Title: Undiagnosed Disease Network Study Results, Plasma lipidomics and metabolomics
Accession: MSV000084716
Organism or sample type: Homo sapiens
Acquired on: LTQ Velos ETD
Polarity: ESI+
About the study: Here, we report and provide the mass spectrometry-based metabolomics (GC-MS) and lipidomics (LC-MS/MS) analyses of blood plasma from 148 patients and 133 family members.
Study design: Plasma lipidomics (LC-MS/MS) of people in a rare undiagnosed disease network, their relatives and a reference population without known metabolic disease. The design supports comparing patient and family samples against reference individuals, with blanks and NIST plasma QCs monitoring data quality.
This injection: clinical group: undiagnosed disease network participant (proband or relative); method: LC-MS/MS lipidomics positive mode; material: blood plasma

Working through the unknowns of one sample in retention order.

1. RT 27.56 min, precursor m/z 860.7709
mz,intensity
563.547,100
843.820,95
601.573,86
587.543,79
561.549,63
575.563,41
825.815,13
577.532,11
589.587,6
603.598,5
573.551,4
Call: Best ion formula, uncertain: C54H102NO6+.

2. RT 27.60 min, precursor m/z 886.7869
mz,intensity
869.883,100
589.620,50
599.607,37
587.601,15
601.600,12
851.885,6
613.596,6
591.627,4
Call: Best ion formula, uncertain: C56H104NO6+.

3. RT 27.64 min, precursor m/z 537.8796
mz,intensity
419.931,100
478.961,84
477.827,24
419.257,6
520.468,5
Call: Likely inorganic or metal-containing ion.

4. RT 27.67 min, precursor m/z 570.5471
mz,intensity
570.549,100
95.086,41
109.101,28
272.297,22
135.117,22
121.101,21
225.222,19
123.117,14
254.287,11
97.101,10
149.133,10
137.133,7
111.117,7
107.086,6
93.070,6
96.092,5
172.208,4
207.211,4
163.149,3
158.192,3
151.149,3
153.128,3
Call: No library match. Formula: undetermined. Small ions: 163.149 C12H19+, 153.128 C10H17O+, 151.149 C11H19+, 149.133 C11H17+, 137.133 C10H17+, 135.117 C10H15+, 123.117 C9H15+, 121.101 C9H13+, 111.117 C8H15+, 109.101 C8H13+, 107.086 C8H11+, 97.101 C7H13+, 95.086 C7H11+, 93.070 C7H9+.

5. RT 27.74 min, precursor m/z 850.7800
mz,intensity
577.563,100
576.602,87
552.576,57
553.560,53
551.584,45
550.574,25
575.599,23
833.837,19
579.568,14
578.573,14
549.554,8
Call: Best ion formula, uncertain: C53H102NO6+. The selected precursor is its M+2 isotope peak.

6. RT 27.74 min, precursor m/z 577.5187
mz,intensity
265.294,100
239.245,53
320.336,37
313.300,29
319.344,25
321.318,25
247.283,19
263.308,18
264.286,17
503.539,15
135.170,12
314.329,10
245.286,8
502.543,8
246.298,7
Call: Composition C37H69O4+; not identified further. A better scan would help confirm this.

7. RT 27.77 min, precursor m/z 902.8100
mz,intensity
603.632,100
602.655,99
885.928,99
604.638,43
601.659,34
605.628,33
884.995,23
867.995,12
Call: Best ion formula, uncertain: C57H106NO6+. The selected precursor is its M+2 isotope peak.

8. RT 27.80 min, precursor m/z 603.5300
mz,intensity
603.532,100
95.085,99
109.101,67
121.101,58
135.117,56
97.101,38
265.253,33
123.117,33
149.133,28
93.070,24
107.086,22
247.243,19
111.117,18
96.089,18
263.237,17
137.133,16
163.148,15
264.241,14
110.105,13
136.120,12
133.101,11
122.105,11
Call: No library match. Ranked ion formulas (unconfirmed): C34H71N2O6+ 0.20. Small ions: 163.148 C12H19+, 149.133 C11H17+, 137.133 C10H17+, 135.117 C10H15+, 133.101 C10H13+, 123.117 C9H15+, 121.101 C9H13+, 111.117 C8H15+, 109.101 C8H13+, 107.086 C8H11+, 97.101 C7H13+, 95.085 C7H11+, 93.070 C7H9+.

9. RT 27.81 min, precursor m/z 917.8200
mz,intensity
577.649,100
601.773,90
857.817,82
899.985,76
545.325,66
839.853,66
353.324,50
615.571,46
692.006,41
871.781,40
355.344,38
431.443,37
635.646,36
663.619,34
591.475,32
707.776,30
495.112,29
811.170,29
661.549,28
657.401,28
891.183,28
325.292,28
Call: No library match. Formula: undetermined. Losses from the precursor: C2H6O to 871.781.

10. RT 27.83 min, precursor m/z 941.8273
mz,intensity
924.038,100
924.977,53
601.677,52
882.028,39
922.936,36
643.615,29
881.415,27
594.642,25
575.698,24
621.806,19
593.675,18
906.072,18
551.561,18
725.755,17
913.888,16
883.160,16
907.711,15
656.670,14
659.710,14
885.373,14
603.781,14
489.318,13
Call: Best ion formula, uncertain: C59H109N2O6+. Another ion of the same compound would help confirm this.

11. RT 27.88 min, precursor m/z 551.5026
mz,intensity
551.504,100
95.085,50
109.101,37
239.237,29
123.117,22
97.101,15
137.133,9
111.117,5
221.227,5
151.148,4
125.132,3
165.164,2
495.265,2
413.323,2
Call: Composition C35H67O4+; not identified further. Class: Glycerolipids.
Peaks:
551.504 C35H67O4+ (precursor)
239.237 C16H31O+
221.227 C16H29+
165.164 C12H21+
151.148 C11H19+
137.133 C10H17+
125.132 C9H17+
123.117 C9H15+
111.117 C8H15+
109.101 C8H13+
97.101 C7H13+
95.085 C7H11+

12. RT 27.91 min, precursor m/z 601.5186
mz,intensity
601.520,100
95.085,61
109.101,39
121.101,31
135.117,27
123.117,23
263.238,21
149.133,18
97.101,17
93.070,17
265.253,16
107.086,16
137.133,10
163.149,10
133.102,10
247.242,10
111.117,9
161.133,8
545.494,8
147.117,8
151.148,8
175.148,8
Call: Likely formula C39H70O5 ([M+H-H2O]+, ion C39H69O4+).
Peaks:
601.520 C39H69O4+ (precursor)
545.494 C36H65O3+ loss of C3H4O
265.253 C18H33O+
263.238 C18H31O+
247.242 C18H31+
175.148 C13H19+
163.149 C12H19+
161.133 C12H17+
151.148 C11H19+
149.133 C11H17+
147.117 C11H15+
137.133 C10H17+
135.117 C10H15+
133.102 C10H13+
123.117 C9H15+
121.101 C9H13+
111.117 C8H15+
109.101 C8H13+
107.086 C8H11+
97.101 C7H13+
95.085 C7H11+
93.070 C7H9+

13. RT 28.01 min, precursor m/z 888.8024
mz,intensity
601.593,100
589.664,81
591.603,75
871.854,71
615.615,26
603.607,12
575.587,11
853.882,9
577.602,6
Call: Best ion formula, uncertain: C56H106NO6+.
Peaks:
603.607 C41H79O2+
601.593 C41H77O2+
589.664 C42H85+

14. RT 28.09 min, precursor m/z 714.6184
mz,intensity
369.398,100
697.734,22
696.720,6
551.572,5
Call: Best ion formula, uncertain: C49H80NO2+. A better scan would help confirm this.

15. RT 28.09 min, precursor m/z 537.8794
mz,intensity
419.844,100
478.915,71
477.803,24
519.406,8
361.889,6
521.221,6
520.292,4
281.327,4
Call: Likely inorganic or metal-containing ion.

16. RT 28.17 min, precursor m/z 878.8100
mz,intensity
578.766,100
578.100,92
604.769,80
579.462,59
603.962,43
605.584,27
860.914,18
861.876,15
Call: Best ion formula, uncertain: C55H106NO6+. The selected precursor is its M+2 isotope peak.

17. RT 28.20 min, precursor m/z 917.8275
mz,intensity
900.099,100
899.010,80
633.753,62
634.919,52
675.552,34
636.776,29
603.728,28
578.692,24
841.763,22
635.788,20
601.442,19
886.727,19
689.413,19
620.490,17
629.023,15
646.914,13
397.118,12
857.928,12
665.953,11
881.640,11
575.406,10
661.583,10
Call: Best ion formula, uncertain: C57H109N2O6+. Another ion of the same compound would help confirm this.

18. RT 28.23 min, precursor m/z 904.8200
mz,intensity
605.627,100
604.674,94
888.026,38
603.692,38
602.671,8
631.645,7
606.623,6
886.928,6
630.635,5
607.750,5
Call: Best ion formula, uncertain: C57H108NO6+. The selected precursor is its M+2 isotope peak.

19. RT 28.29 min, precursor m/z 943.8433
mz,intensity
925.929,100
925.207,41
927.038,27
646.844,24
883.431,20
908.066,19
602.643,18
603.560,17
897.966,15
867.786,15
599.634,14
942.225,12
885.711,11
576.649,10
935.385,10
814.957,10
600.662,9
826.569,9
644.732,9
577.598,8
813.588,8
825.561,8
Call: Best ion formula, uncertain: C59H111N2O6+. Another ion of the same compound would help confirm this. Some main peaks are unassigned, so the spectrum may be mixed.

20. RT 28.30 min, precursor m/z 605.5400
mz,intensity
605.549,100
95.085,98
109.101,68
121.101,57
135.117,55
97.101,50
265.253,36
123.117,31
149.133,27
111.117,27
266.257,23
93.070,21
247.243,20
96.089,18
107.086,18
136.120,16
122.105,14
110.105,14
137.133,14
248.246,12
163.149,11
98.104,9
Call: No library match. Formula: undetermined. Small ions: 163.149 C12H19+, 149.133 C11H17+, 137.133 C10H17+, 135.117 C10H15+, 123.117 C9H15+, 121.101 C9H13+, 111.117 C8H15+, 109.101 C8H13+, 107.086 C8H11+, 97.101 C7H13+, 95.085 C7H11+, 93.070 C7H9+.

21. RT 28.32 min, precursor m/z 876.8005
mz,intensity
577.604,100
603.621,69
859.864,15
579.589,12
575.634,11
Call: Best ion formula, uncertain: C55H106NO6+. A better scan would help confirm this.

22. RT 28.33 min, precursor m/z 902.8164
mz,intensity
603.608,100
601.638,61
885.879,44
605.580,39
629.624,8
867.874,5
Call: Best ion formula, uncertain: C57H108NO6+.
